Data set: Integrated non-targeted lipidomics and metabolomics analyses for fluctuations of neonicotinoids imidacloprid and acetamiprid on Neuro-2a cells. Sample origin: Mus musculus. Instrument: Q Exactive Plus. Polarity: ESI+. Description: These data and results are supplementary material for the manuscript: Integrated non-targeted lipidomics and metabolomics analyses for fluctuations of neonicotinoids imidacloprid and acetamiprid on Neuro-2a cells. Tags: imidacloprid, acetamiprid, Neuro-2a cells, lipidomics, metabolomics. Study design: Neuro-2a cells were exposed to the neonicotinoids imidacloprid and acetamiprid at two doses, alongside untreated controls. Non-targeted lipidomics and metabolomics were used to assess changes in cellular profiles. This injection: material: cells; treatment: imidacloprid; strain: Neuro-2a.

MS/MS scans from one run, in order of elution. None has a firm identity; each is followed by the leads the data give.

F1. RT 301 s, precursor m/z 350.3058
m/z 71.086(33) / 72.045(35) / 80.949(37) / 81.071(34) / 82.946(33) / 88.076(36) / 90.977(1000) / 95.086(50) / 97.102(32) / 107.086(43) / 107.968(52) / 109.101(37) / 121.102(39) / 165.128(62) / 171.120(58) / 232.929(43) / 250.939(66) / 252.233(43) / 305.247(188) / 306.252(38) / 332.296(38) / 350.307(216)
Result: Best ion formula, uncertain: C22H40NO2+. Another ion of the same compound would help confirm this. Much of the strong signal is not assigned to this ion.

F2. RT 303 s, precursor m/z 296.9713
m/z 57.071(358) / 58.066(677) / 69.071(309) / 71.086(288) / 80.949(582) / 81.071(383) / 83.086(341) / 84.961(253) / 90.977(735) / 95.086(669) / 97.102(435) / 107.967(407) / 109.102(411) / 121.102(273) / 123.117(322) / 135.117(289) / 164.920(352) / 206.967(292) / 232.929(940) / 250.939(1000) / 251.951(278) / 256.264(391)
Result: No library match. No formula scored well. Mass differences fit CH3NO to 251.951. By mass alone: 95.086 C7H11+, 83.086 C6H11+, 81.071 C6H9+, 71.086 C5H11+, 69.071 C5H9+, 57.071 C4H9+.

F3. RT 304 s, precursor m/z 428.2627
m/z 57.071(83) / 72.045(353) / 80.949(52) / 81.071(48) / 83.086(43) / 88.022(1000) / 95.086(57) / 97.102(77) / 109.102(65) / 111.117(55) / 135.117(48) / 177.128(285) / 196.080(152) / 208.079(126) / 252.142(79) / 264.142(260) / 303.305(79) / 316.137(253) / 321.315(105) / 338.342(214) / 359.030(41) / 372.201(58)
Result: C26H38NO2S+; most likely C26H37NO2S as [M+H]+. No structure assigned. Likely class: Benzene and substituted derivatives.
Peak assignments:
372.201: C22H30NO2S+ (C4H8 lost)
316.137: C18H22NO2S+ (C8H16 lost)
264.142: C15H22NOS+ (C11H16O lost)
252.142: C14H22NOS+ (C12H16O lost)
208.079: C11H14NOS+
196.080: C10H14NOS+
177.128: C12H17O+
135.117: C10H15+
111.117: C8H15+
109.102: C8H13+
97.102: C7H13+
95.086: C7H11+
88.022: C3H6NS+
83.086: C6H11+
81.071: C6H9+
72.045: C3H6NO+
57.071: C4H9+
Chance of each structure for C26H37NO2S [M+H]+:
Cc1cc(Cc2cc(C)cc(C(C)(C)C)c2OC(=S)N(C)C)c(O)c(C(C)(C)C)c1 (in silico) 19%
not listed 81%
